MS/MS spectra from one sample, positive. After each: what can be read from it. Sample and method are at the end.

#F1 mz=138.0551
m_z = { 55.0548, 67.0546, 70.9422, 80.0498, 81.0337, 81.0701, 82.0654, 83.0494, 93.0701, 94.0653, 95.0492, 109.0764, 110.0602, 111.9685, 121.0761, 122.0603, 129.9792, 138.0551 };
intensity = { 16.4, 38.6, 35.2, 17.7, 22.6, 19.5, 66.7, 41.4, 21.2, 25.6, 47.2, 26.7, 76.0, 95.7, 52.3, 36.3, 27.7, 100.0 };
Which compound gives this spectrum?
The ion is C7H8NO2+. Estimated probability 0.99. Elutes at 0.5 min.
Assigned peaks: m/z 138.0551 precursor; m/z 110.0602 C6H8NO+ (CO lost); m/z 95.0492 C6H7O+ (HNCO lost); m/z 94.0653 C6H8N+ (CO2 lost); m/z 83.0494 C5H7O+ (C2HNO lost); m/z 82.0654 C5H8N+ (C2O2 lost); m/z 81.0337 C5H5O+ (C2H3NO lost); m/z 80.0498 C5H6N+ (C2H2O2 lost); m/z 67.0546 C5H7+ (C2HNO2 lost); m/z 55.0548 C4H7+ (C3HNO2 lost)

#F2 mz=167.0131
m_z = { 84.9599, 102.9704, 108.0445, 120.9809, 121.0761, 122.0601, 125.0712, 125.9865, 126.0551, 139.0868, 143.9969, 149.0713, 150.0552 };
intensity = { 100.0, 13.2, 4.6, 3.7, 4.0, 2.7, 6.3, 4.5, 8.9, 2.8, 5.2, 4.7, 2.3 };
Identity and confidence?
Likely calcium adduct ion: CaC5H7N2O2+. Estimated probability 0.65. Elutes at 0.5 min.

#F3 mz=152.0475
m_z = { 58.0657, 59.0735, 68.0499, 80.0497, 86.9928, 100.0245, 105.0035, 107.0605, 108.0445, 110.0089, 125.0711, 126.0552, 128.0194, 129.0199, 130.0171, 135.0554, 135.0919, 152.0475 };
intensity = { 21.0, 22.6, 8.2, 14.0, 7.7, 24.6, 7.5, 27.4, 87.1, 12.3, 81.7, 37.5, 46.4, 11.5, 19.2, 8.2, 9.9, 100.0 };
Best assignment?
Low-mass fragments fit 108.0445 C6H6NO+, 80.0497 C5H6N+, 68.0499 C4H6N+, 58.0657 C3H8N+. Elutes at 0.5 min.

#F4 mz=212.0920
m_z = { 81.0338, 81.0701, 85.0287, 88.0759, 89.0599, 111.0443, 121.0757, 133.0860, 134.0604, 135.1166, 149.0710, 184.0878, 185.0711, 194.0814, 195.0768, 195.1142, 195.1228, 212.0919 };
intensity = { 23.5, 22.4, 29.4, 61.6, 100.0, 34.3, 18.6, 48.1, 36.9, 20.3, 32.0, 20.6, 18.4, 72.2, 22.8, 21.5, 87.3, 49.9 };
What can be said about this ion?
Neutral losses: H2O to 194.0814. Low-mass fragments fit 133.0860 C6H13O3+, 111.0443 C6H7O2+, 89.0599 C4H9O2+, 88.0759 C4H10NO+, 85.0287 C4H5O2+, 81.0701 C6H9+, 81.0338 C5H5O+. Commonly read as 133.0860 (polyethylene glycol unit), 89.0599 (polyethylene glycol unit), though other structures fit. Elutes at 0.5 min.

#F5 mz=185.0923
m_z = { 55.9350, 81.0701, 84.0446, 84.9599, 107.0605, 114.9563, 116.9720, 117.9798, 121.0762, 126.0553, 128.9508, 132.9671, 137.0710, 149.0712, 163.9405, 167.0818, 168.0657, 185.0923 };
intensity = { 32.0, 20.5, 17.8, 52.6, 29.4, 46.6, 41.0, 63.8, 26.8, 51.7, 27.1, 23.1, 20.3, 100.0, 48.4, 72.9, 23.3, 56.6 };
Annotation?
The ion is C8H13N2O3+. Elutes at 0.5 min.

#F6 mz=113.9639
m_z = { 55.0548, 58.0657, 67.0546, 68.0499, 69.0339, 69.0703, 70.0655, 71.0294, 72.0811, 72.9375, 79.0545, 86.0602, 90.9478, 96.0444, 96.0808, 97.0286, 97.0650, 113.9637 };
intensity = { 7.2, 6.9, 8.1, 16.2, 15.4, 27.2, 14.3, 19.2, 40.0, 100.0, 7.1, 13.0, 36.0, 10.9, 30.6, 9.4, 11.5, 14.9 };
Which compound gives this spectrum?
Likely iron adduct ion: FeC2H4NO+. This scan alone may not settle the call. Estimated probability 0.95. Elutes at 0.5 min.

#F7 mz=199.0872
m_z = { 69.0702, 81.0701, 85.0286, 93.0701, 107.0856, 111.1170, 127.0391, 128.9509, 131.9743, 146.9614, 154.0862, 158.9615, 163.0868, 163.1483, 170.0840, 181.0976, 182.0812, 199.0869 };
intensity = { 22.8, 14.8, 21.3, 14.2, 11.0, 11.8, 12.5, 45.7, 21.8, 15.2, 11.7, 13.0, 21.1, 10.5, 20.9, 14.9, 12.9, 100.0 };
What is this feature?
Ion formula probably C12H11N2O+. This scan alone may not settle the call. Elutes at 0.6 min.

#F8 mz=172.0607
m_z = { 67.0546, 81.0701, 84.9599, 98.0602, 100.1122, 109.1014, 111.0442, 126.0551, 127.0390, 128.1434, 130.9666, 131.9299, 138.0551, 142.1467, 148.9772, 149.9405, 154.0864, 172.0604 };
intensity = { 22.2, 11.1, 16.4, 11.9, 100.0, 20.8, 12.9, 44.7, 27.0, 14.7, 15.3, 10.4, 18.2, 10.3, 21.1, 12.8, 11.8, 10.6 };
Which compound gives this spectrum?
The ion is C7H10NO4+. This scan alone may not settle the call. Much of the strong signal is not assigned to this ion. Elutes at 0.6 min.

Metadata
Acquired on: Q Exactive
Method: no injection blank
Run type: blank
